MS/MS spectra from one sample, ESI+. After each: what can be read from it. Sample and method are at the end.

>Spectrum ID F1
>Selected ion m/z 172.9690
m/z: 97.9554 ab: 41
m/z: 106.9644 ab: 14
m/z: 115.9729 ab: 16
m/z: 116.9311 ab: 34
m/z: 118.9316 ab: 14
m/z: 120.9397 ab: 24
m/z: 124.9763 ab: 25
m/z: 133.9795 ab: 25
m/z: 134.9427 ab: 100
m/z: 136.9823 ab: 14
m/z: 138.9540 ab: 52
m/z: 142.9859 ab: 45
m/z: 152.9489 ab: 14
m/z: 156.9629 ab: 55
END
Reads as inorganic or metal-containing ion. A better scan would help confirm this. RT 133 s.

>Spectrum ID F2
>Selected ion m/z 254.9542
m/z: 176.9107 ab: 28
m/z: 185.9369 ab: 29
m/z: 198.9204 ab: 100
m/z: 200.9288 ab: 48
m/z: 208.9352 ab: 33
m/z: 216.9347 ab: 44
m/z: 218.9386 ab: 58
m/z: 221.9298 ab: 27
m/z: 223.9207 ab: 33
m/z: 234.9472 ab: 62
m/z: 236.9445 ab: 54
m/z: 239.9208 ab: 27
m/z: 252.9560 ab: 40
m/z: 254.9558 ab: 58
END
Reads as inorganic or metal-containing ion. RT 142 s.

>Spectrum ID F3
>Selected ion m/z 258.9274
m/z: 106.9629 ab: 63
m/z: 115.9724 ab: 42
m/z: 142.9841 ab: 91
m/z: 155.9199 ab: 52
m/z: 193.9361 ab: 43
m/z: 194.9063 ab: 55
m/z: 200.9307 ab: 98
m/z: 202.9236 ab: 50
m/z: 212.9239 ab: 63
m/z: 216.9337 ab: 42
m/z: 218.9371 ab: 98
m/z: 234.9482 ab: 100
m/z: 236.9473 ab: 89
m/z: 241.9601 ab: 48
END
Reads as inorganic or metal-containing ion. RT 103 s.

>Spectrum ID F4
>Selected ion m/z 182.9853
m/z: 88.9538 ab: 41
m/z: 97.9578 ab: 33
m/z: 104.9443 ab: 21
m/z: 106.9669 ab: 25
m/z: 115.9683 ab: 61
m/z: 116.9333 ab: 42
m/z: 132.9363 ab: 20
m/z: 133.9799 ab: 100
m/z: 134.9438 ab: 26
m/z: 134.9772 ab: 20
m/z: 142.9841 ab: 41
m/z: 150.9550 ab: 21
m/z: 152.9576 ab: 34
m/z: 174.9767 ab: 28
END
Reads as inorganic or metal-containing ion. RT 149 s.

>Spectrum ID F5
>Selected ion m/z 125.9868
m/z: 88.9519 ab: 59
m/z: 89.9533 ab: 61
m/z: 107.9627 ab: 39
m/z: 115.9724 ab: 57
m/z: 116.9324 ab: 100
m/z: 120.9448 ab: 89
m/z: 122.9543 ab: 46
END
Reads as inorganic or metal-containing ion. RT 128 s.

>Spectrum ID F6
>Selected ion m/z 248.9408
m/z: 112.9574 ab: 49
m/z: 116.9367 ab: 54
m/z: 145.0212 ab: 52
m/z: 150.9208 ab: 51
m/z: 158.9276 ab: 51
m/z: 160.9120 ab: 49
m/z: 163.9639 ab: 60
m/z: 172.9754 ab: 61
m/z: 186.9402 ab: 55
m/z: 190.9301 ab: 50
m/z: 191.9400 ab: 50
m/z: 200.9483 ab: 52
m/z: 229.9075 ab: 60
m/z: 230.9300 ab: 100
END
Reads as inorganic or metal-containing ion. RT 113 s.

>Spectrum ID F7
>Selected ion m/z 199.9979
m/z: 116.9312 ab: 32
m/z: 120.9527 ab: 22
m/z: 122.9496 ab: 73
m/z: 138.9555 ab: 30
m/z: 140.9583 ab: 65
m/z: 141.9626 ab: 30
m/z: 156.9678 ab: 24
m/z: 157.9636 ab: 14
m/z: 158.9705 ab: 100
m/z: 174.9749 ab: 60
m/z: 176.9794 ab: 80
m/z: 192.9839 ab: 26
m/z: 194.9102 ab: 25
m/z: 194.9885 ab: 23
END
Reads as inorganic or metal-containing ion. RT 130 s.

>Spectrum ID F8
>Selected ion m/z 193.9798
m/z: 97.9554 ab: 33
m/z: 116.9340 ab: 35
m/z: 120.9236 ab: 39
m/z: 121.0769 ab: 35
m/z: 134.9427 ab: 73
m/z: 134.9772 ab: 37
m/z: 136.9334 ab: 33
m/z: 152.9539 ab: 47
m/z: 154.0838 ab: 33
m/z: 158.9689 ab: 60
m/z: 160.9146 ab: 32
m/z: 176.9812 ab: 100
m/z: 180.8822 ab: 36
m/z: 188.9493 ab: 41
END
Reads as inorganic or metal-containing ion. RT 126 s.

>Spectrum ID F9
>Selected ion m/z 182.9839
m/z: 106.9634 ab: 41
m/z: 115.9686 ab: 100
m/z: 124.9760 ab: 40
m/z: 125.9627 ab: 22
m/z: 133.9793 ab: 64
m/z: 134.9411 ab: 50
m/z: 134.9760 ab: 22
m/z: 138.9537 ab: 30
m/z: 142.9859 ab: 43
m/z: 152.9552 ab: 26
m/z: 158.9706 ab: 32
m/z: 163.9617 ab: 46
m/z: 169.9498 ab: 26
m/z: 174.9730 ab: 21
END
Reads as inorganic or metal-containing ion. RT 109 s.

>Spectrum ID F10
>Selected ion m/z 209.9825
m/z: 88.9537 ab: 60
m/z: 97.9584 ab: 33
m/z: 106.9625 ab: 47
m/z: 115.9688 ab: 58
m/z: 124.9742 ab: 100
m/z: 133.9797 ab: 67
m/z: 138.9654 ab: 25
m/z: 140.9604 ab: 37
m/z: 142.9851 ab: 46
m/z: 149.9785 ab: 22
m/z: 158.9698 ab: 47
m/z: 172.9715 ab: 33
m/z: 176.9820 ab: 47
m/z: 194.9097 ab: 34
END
Reads as inorganic or metal-containing ion. RT 102 s.

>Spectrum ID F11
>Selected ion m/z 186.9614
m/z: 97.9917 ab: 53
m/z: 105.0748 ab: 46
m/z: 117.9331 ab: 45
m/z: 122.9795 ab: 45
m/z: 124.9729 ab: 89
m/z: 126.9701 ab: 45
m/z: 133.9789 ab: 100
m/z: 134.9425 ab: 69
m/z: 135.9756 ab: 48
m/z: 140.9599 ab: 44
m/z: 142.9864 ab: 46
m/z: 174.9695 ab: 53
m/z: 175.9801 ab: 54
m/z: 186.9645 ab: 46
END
Reads as inorganic or metal-containing ion. RT 110 s.

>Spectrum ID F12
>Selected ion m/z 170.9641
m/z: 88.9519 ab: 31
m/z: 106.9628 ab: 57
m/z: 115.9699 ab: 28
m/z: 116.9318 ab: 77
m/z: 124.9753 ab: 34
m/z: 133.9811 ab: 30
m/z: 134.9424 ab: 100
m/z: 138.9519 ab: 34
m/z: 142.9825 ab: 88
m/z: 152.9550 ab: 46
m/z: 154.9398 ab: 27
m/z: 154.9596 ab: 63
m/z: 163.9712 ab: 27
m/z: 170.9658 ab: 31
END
Reads as inorganic or metal-containing ion. RT 135 s.

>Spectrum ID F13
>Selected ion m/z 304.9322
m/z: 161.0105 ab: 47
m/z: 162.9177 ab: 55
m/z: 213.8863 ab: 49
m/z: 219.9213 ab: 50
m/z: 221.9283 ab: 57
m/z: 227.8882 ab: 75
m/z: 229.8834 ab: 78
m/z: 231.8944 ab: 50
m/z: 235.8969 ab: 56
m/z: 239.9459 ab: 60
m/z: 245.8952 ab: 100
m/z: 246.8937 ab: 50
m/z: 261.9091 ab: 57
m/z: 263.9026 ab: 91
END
Reads as inorganic or metal-containing ion. RT 151 s.

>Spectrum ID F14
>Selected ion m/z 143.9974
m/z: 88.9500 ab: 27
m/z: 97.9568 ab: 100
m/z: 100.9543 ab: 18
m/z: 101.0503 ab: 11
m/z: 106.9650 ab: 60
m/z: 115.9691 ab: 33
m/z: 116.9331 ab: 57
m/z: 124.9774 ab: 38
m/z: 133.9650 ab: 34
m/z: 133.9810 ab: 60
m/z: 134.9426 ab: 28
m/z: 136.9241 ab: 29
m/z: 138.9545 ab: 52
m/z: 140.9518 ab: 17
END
Reads as inorganic or metal-containing ion. RT 129 s.

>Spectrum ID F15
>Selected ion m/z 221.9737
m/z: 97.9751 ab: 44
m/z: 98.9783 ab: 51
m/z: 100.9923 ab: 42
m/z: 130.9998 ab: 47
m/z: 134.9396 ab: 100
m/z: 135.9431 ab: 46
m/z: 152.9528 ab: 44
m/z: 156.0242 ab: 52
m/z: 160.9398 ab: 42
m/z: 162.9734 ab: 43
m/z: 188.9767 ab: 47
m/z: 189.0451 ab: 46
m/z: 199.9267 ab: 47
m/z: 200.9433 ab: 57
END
Reads as inorganic or metal-containing ion. RT 153 s.

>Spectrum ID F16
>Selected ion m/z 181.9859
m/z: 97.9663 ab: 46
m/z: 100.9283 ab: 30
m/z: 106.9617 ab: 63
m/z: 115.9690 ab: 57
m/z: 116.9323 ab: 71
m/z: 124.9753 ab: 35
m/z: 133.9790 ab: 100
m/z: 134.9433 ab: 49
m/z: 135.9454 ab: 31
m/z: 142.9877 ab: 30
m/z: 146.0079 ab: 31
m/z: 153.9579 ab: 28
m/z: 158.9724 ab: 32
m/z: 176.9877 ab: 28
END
Reads as inorganic or metal-containing ion. RT 117 s.

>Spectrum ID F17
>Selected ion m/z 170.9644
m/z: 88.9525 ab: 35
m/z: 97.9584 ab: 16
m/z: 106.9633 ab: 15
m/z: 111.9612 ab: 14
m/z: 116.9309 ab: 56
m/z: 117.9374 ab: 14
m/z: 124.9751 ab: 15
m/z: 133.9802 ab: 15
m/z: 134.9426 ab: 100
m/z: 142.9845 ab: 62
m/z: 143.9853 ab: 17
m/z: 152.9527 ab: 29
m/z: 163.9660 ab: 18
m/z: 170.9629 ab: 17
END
Reads as inorganic or metal-containing ion. RT 104 s.

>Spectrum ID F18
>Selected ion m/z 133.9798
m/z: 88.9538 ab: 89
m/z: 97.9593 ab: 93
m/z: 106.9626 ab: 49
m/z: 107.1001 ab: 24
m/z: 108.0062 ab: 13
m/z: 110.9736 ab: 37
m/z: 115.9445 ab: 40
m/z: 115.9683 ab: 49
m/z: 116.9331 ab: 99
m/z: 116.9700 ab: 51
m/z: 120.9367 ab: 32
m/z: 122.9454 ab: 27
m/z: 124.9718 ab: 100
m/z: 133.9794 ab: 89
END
Reads as inorganic or metal-containing ion. RT 162 s.

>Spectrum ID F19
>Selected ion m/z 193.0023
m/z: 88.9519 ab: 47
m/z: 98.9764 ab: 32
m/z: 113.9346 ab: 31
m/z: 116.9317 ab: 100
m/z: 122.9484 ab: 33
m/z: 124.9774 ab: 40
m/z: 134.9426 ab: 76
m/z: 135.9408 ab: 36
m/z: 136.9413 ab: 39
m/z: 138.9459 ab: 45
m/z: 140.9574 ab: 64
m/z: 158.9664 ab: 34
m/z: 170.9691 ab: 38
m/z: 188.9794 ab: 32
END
Reads as inorganic or metal-containing ion. RT 144 s.

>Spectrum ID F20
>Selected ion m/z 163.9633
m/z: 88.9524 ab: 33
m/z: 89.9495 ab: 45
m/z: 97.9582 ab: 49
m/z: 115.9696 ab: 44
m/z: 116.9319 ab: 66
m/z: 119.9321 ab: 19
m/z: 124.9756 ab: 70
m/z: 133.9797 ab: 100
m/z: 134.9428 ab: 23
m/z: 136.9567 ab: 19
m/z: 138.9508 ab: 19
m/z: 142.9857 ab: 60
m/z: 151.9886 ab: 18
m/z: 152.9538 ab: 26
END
Reads as inorganic or metal-containing ion. RT 125 s.

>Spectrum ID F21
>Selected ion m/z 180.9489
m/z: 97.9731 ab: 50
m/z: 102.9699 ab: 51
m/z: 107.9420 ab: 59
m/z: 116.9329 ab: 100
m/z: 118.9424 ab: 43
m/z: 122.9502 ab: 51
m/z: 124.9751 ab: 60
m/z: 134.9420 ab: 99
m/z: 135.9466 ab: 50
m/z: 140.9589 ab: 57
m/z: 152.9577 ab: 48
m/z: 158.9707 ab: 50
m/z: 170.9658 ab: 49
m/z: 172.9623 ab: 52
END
Reads as inorganic or metal-containing ion. RT 130 s.

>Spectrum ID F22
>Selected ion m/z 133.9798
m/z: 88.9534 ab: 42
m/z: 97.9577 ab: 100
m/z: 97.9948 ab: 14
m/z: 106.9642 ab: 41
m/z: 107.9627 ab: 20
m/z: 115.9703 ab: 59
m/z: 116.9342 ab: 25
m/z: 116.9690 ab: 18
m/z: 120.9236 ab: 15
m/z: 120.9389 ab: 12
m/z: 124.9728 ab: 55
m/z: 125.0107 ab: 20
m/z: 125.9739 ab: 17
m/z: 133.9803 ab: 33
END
Reads as inorganic or metal-containing ion. RT 128 s.

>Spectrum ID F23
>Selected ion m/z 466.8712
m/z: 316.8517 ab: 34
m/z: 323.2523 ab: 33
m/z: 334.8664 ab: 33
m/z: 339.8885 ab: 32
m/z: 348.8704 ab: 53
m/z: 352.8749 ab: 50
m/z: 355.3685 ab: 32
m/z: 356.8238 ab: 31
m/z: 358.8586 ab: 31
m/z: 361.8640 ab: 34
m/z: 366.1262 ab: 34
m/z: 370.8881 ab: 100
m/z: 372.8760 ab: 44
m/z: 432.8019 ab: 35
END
Reads as inorganic or metal-containing ion. RT 141 s.

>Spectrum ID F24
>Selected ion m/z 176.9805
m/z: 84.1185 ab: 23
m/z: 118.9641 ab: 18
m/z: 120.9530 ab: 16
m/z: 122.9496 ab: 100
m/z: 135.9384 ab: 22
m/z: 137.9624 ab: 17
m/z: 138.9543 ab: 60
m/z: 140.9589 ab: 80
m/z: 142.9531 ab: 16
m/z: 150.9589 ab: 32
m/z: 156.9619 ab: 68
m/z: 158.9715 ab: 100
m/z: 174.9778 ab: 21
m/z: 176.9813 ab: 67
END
Reads as inorganic or metal-containing ion. RT 137 s.

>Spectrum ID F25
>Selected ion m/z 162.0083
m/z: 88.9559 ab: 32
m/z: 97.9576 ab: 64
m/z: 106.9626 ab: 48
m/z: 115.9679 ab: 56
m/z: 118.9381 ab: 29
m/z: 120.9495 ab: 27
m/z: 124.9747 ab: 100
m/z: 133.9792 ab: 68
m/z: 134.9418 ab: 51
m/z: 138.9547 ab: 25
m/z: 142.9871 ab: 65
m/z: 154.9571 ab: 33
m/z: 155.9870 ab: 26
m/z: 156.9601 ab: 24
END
Reads as inorganic or metal-containing ion. RT 129 s.

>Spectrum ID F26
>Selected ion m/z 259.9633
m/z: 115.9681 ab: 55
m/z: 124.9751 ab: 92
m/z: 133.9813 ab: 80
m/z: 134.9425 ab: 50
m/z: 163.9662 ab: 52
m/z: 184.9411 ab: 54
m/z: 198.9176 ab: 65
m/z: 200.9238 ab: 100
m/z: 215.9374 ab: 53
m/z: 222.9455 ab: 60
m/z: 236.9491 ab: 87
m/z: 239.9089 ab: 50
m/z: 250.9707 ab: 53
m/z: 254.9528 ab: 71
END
Reads as inorganic or metal-containing ion. RT 115 s.

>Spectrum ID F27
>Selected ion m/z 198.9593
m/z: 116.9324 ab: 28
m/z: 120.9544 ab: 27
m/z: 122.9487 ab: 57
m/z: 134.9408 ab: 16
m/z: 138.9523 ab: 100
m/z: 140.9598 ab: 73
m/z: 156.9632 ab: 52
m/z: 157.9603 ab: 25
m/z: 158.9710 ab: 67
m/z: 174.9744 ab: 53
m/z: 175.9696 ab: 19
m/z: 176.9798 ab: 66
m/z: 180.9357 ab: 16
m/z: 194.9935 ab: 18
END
Reads as inorganic or metal-containing ion. RT 136 s.

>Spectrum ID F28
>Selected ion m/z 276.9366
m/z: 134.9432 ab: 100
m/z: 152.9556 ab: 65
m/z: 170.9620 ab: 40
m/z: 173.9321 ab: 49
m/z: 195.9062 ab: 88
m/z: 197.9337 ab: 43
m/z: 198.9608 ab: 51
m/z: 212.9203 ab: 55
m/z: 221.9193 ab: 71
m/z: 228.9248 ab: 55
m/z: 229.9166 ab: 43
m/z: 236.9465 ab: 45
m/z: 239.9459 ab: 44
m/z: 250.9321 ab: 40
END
Reads as inorganic or metal-containing ion. RT 137 s.

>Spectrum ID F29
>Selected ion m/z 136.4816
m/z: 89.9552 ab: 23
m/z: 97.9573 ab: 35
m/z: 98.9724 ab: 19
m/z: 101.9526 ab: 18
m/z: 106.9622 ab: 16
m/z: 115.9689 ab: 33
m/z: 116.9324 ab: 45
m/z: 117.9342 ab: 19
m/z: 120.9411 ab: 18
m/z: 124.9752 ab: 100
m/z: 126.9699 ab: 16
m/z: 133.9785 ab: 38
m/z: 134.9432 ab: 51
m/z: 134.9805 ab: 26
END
Reads as inorganic or metal-containing ion. A better scan would help confirm this. RT 125 s.

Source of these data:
Species: Homo sapiens
MS platform: maXis
Preparation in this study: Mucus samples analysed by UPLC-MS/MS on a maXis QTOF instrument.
Material: sinus mucus
Dataset: CF sinusitis samples
